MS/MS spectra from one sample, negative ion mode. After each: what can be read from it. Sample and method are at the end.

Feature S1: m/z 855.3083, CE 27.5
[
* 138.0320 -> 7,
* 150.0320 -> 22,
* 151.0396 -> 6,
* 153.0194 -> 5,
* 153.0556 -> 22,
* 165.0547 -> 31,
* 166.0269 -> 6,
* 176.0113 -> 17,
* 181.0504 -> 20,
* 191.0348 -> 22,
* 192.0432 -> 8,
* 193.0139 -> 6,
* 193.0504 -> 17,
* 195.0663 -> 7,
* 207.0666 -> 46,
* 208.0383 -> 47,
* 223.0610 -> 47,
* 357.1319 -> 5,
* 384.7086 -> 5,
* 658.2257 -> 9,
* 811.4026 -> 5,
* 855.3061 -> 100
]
Ion formula probably C43H51O18-. Estimated probability 0.83.
Candidates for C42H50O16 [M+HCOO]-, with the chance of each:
COc1cc(C(O)C(CO)Oc2c(OC)cc(C3OCC4C(c5cc(OC)c(OC(CO)C(O)c6ccc(O)c(OC)c6)c(OC)c5)OCC34)cc2OC)ccc1O, p=0.20
COc1cc(C(O)C(CO)Oc2c(OC)cc(C3OCC4C(c5cc(OC)c(OC(CO)C(O)c6cccc(O)c6OC)c(OC)c5)OCC34)cc2OC)ccc1O, p=0.07
Phyllostadimer A, COc1cc(C(O)C2COC(c3cc(OC)c(O)c(OC)c3)C(C3COC(C(O)c4ccc(O)c(OC)c4)COC3c3cc(OC)c(O)c(OC)c3)CO2)ccc1O, p=0.04
something else, p=0.69
Peak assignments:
138.0320 = C7H6O3-•
150.0320 = C8H6O3-•
151.0396 = C8H7O3-
153.0194 = C7H5O4-
153.0556 = C8H9O3-
166.0269 = C8H6O4-•
181.0504 = C9H9O4-
191.0348 = C10H7O4-
192.0432 = C10H8O4-•
193.0139 = C9H5O5-
193.0504 = C10H9O4-
195.0663 = C10H11O4-
207.0666 = C11H11O4-
208.0383 = C10H8O5-•
223.0610 = C11H11O5-
658.2257 = C33H38O14-•
855.3061 = precursor

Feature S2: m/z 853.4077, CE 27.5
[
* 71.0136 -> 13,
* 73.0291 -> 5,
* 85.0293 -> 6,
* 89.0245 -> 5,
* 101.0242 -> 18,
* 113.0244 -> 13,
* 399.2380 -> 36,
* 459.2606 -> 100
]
Ion formula probably C39H65O20-. Estimated probability 0.61.
Peak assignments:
71.0136 = C3H3O2-
73.0291 = C3H5O2-
85.0293 = C4H5O2-
89.0245 = C3H5O3-
101.0242 = C4H5O3-
113.0244 = C5H5O3-
459.2606 = C23H39O9-

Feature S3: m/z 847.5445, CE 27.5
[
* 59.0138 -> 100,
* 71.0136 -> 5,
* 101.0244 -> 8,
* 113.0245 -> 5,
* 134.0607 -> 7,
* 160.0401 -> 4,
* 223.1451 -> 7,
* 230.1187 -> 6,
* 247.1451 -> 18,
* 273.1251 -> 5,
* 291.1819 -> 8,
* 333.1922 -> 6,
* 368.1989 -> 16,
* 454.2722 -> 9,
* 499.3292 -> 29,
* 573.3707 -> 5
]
Low-mass fragments fit 113.0245 C5H5O3-, 101.0244 C4H5O3-, 71.0136 C3H3O2-, 59.0138 C2H3O2-.

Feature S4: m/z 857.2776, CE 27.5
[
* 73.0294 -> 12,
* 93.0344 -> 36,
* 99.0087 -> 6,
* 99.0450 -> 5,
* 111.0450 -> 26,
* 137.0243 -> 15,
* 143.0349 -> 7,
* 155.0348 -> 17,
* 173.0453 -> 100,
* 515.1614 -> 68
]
Ion formula probably C31H53O27-. Estimated probability 0.50.
Peak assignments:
73.0294 = C3H5O2-
93.0344 = C6H5O-
99.0087 = C4H3O3-
99.0450 = C5H7O2-
111.0450 = C6H7O2-
137.0243 = C7H5O3-
143.0349 = C6H7O4-
155.0348 = C7H7O4-
173.0453 = C7H9O5-
515.1614 = C19H31O16-

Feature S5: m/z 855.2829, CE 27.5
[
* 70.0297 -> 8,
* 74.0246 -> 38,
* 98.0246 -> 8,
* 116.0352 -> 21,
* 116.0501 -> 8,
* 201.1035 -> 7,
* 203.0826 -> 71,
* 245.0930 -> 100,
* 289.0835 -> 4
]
Low-mass fragments fit 116.0352 C4H6NO3-, 98.0246 C4H4NO2-, 74.0246 C2H4NO2-, 70.0297 C3H4NO-. Often a marker: 74.0246 (glycinate); isomers are possible.

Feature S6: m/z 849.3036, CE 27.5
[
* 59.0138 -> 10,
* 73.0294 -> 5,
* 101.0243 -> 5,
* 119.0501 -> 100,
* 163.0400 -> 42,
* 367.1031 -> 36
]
Low-mass fragments fit 73.0294 C3H5O2-, 59.0138 C2H3O2-.

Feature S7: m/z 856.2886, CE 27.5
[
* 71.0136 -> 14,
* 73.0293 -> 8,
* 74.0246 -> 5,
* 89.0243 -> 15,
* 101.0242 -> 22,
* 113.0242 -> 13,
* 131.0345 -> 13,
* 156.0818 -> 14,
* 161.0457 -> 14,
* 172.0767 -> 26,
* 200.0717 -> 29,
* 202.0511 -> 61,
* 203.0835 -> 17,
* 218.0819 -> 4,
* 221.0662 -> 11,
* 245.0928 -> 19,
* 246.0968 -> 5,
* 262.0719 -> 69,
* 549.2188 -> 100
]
Low-mass fragments fit 156.0818 C11H10N-, 113.0242 C5H5O3-, 101.0242 C4H5O3-, 89.0243 C3H5O3-, 73.0293 C3H5O2-, 71.0136 C3H3O2-.

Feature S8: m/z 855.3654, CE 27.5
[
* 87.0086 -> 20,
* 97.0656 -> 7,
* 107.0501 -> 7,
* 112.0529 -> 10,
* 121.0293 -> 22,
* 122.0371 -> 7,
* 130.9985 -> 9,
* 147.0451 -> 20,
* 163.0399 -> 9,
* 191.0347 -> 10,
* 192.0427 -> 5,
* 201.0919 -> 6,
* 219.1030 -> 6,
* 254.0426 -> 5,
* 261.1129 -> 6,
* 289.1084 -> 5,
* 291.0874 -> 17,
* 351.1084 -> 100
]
Low-mass fragments fit 121.0293 C7H5O2-, 107.0501 C7H7O-, 87.0086 C3H3O3-.

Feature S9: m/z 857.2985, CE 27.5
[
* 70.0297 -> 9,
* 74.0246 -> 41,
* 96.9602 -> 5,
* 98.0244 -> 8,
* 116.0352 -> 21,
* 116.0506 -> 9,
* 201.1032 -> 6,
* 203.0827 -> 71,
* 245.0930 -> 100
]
Low-mass fragments fit 116.0506 C8H6N-, 116.0352 C4H6NO3-, 98.0244 C4H4NO2-, 74.0246 C2H4NO2-, 70.0297 C3H4NO-. Often a marker: 74.0246 (glycinate); isomers are possible.

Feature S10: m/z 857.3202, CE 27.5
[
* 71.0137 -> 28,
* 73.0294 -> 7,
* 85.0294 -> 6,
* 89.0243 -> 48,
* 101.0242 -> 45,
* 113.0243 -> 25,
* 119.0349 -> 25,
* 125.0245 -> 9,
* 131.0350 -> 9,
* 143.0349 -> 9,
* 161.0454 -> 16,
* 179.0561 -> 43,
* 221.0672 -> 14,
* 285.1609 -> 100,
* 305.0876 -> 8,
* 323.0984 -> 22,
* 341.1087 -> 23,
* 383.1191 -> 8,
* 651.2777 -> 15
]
Low-mass fragments fit 125.0245 C6H5O3-, 113.0243 C5H5O3-, 101.0242 C4H5O3-, 89.0243 C3H5O3-, 85.0294 C4H5O2-, 73.0294 C3H5O2-, 71.0137 C3H3O2-. Often a marker: 113.0243 (hexuronic acid or hexose fragment), 89.0243 (lactate); isomers are possible.

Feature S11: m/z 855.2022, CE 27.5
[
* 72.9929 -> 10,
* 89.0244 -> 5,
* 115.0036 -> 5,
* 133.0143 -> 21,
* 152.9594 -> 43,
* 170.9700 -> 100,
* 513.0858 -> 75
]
Low-mass fragments fit 89.0244 C3H5O3-, 72.9929 C2HO3-.

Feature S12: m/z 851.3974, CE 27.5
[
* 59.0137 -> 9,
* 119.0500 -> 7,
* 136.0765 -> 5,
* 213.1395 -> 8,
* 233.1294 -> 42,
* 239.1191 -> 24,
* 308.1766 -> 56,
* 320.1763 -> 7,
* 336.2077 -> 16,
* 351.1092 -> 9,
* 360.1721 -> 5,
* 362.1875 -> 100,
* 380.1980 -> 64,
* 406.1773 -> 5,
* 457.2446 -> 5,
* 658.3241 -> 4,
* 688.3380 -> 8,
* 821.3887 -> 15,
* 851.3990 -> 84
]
Losses from the precursor: CH2O to 821.3887. Low-mass fragments fit 119.0500 C8H7O-, 59.0137 C2H3O2-.

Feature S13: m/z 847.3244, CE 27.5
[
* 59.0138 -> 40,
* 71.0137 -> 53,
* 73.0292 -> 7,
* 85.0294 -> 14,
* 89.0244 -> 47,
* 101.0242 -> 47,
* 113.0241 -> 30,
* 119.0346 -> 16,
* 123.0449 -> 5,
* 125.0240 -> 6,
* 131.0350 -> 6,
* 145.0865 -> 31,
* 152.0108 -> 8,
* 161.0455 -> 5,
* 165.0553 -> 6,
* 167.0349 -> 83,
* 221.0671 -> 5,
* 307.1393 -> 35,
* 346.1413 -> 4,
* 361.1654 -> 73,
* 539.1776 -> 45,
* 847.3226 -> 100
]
Ion formula probably C38H55O21-. Estimated probability 0.83.
Peak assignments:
59.0138 = C2H3O2-
71.0137 = C3H3O2-
73.0292 = C3H5O2-
85.0294 = C4H5O2-
89.0244 = C3H5O3-
101.0242 = C4H5O3-
113.0241 = C5H5O3-
119.0346 = C4H7O4-
123.0449 = C7H7O2-
125.0240 = C6H5O3-
131.0350 = C5H7O4-
145.0865 = C7H13O3-
161.0455 = C6H9O5-
165.0553 = C9H9O3-
167.0349 = C8H7O4-
221.0671 = C8H13O7-
361.1654 = C20H25O6-
539.1776 = C25H31O13-
847.3226 = precursor

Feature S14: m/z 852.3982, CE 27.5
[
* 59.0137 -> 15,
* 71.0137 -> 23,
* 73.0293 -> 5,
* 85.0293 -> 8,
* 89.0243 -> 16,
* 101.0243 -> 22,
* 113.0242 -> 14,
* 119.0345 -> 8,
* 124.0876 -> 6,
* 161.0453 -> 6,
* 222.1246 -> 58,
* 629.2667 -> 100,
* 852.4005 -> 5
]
Low-mass fragments fit 113.0242 C5H5O3-, 101.0243 C4H5O3-, 89.0243 C3H5O3-, 85.0293 C4H5O2-, 73.0293 C3H5O2-, 71.0137 C3H3O2-, 59.0137 C2H3O2-. Often a marker: 89.0243 (lactate); isomers are possible.

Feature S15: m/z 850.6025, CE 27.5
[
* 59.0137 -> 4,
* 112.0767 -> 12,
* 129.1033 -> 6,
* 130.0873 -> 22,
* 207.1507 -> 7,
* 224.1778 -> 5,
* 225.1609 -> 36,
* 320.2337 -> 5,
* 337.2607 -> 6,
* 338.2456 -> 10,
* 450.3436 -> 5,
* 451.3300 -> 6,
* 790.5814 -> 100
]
Losses from the precursor: C2H4O2 to 790.5814. Low-mass fragments fit 130.0873 C6H12NO2-, 129.1033 C6H13N2O-, 112.0767 C6H10NO-.

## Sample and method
Organism listed for the study: Selaginella moellendorffii
MS platform: Q Exactive
Dataset: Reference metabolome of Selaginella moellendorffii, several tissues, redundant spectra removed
